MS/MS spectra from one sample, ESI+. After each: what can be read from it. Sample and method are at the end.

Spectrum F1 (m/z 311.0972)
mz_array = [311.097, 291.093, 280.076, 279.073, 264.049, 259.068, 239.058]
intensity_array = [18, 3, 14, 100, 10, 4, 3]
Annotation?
Tentatively COC(=O)c1cccnc1Nc1cccc(C(F)(F)F)c1C (C15H13F3N2O2, [M+H]+). Estimated probability 0.70. Retention time: 568 s.
Annotated peaks: 279.073 C14H10F3N2O+ (CH4O lost); 311.097 precursor
Structure candidates for C15H13F3N2O2 [M+H]+, most likely first: COC(=O)c1cccnc1Nc1cccc(C(F)(F)F)c1C: 0.70; other: 0.30

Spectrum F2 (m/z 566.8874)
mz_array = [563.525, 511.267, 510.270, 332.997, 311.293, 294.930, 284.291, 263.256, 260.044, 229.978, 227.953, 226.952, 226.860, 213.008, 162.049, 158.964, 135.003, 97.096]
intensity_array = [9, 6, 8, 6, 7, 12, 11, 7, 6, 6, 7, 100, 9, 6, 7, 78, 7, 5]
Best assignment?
Likely salt cluster ion: C8O8F12Na5+. Estimated probability 0.86. Retention time: 574 s.

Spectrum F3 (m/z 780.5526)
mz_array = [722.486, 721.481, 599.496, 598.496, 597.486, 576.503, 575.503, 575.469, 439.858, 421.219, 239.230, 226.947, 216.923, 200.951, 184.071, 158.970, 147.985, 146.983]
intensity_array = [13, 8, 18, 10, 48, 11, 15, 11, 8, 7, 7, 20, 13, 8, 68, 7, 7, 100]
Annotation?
Ion formula probably C42H80NNaO8P+. Estimated probability 0.71. Retention time: 574 s.
Annotated peaks: 721.481 C39H71NaO8P+ (C3H9N lost)

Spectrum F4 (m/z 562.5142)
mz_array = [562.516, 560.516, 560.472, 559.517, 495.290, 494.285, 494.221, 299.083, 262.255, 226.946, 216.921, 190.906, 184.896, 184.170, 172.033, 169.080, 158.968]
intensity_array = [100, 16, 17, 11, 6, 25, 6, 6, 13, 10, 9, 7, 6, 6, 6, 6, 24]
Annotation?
Ion formula probably C36H68NO3+. This scan alone may not settle the call. Retention time: 575 s.

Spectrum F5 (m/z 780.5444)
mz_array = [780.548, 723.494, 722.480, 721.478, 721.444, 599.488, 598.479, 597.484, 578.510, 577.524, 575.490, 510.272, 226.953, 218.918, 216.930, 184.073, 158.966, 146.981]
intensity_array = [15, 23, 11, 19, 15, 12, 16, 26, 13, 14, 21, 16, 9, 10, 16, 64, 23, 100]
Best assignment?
Ion formula probably C42H80NNaO8P+. Class: Glycerophospholipids. Estimated probability 0.58. Retention time: 575 s.
Annotated peaks: 146.981 C2H5NaO4P+; 721.478 C39H71NaO8P+ (C3H9N lost); 723.494 C39H73NaO8P+ (C3H7N lost); 780.548 precursor

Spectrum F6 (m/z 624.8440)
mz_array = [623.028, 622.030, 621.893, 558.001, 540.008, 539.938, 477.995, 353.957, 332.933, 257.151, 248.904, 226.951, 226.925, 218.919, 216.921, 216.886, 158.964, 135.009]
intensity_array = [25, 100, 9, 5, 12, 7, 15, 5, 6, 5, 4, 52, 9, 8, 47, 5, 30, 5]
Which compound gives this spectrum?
Reads as inorganic or metal-containing ion. This scan alone may not settle the call. Estimated probability 0.74. Retention time: 579 s.

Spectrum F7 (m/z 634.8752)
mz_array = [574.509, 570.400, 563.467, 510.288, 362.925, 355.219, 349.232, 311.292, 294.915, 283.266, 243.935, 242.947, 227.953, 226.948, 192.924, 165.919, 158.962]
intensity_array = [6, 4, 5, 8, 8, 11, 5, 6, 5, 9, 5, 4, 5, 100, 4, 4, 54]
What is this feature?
Reads as inorganic or metal-containing ion. Estimated probability 0.80. Retention time: 580 s.

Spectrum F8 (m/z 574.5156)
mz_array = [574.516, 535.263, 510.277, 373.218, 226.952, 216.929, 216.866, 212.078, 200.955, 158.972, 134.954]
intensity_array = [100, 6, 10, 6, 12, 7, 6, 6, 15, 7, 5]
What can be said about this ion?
Ion formula probably C35H69NNaO3+. Another ion of the same compound would help confirm this. Retention time: 580 s.

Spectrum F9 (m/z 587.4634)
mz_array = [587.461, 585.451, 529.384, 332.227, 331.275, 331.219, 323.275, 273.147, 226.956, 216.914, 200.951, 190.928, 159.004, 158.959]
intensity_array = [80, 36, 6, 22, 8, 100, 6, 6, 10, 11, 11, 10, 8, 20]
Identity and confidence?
Ion formula probably C35H64NaO5+. This scan alone may not settle the call. Some main peaks are unassigned, so the spectrum may be mixed. Retention time: 584 s.

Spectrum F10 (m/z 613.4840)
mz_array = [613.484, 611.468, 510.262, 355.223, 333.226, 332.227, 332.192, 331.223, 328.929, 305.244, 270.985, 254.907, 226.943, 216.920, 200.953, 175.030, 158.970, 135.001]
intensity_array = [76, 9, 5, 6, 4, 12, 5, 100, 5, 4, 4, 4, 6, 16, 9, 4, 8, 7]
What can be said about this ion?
Ion formula probably C37H66NaO5+. Another ion of the same compound would help confirm this. Estimated probability 0.73. Retention time: 584 s.
Annotated peaks: 355.223 C21H32NaO3+; 613.484 precursor

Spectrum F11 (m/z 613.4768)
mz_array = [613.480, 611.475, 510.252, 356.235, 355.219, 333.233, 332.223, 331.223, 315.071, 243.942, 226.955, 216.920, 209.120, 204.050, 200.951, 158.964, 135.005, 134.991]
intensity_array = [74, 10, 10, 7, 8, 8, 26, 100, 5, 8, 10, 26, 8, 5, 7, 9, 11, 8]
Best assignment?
Ion formula probably C37H66NaO5+. Another ion of the same compound would help confirm this. Estimated probability 0.67. Retention time: 585 s.
Annotated peaks: 135.005 C5H4NaO3+

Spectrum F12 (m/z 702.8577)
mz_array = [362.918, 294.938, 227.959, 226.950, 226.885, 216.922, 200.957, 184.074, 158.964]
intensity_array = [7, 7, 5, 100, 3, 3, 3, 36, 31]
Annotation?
Likely salt cluster ion: C7H14O21P2Na9+. This scan alone may not settle the call. Estimated probability 0.72. Retention time: 586 s.

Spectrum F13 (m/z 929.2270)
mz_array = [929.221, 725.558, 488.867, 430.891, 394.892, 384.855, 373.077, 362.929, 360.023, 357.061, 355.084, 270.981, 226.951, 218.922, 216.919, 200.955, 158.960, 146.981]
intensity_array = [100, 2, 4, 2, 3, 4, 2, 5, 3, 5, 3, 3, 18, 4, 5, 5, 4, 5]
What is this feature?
Reads as siloxane background ion. This scan alone may not settle the call. Estimated probability 0.93. Retention time: 586 s.

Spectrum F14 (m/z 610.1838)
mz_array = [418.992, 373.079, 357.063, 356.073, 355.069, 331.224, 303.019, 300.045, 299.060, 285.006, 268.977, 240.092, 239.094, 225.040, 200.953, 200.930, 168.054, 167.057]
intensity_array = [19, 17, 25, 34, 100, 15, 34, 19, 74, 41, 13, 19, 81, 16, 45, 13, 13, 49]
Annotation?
Reads as siloxane background ion. Estimated probability 0.95. Retention time: 588 s.

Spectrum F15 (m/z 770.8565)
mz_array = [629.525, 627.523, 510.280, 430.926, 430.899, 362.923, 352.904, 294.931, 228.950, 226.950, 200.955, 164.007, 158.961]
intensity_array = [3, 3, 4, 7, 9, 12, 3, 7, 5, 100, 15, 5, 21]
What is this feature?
Likely salt cluster ion: C11H7O18F6Na10+. Estimated probability 0.90. Retention time: 589 s.

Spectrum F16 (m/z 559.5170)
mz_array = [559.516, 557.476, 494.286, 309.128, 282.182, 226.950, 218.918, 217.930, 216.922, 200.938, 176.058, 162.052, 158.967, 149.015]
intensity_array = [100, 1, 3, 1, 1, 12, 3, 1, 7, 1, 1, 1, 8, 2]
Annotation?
Reads as inorganic or metal-containing ion. Estimated probability 0.80. Retention time: 590 s.

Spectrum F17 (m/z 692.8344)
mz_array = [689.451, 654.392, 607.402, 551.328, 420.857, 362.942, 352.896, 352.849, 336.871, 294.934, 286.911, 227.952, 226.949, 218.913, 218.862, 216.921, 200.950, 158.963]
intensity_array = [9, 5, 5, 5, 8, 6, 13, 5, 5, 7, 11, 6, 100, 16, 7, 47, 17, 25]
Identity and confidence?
Reads as inorganic or metal-containing ion. Estimated probability 0.80. Retention time: 592 s.

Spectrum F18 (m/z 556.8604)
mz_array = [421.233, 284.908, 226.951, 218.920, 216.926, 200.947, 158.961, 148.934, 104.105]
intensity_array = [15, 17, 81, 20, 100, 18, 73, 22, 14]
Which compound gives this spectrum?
Reads as inorganic or metal-containing ion. Estimated probability 0.80. Retention time: 592 s.

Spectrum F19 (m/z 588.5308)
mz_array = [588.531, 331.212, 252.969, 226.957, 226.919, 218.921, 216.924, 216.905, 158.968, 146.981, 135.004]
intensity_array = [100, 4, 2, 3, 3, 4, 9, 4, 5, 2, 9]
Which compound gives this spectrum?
Ion formula probably C38H70NO3+. This scan alone may not settle the call. Retention time: 595 s.

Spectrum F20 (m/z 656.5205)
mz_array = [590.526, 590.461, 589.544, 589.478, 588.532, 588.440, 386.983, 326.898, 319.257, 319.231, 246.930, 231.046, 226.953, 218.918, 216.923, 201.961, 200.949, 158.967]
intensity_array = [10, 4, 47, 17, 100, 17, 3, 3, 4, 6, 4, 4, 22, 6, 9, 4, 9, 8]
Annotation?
Reads as inorganic or metal-containing ion. Estimated probability 0.80. Retention time: 596 s.

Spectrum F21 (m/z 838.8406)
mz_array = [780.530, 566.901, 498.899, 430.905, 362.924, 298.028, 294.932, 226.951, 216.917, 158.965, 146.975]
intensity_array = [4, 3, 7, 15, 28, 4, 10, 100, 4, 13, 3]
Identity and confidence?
Likely salt cluster ion: C12H8O20F6Na11+. Estimated probability 0.89. Retention time: 598 s.

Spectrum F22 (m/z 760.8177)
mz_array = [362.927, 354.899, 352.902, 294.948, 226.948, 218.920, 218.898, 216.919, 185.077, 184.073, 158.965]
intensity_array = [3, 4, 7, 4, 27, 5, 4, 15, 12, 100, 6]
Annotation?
Likely salt cluster ion: C10H10O20ClNa12+. This scan alone may not settle the call. Estimated probability 0.64. Retention time: 599 s.

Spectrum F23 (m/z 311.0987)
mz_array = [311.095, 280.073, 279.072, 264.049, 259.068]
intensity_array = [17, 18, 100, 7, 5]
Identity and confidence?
Tentatively COC(=O)c1cccnc1Nc1cccc(C(F)(F)F)c1C (C15H13F3N2O2, [M+H]+). Estimated probability 0.70. Retention time: 601 s.
Annotated peaks: 279.072 C14H10F3N2O+ (CH4O lost)
Structure candidates for C15H13F3N2O2 [M+H]+, most likely first: COC(=O)c1cccnc1Nc1cccc(C(F)(F)F)c1C: 0.70; other: 0.30

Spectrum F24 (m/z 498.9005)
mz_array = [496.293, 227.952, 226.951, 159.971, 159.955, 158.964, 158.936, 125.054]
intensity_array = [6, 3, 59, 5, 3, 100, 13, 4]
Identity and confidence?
Reads as inorganic or metal-containing ion. Estimated probability 0.80. Retention time: 603 s.

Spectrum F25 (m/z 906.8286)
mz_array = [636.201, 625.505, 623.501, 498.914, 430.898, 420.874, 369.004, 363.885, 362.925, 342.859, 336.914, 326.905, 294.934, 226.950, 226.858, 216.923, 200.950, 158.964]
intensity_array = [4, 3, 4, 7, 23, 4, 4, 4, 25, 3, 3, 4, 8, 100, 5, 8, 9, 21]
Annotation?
Likely salt cluster ion: C13H13O26Na14+. This scan alone may not settle the call. Estimated probability 0.88. Retention time: 604 s.

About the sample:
Source given for the study: animalia
Acquired on: maXis
Preparation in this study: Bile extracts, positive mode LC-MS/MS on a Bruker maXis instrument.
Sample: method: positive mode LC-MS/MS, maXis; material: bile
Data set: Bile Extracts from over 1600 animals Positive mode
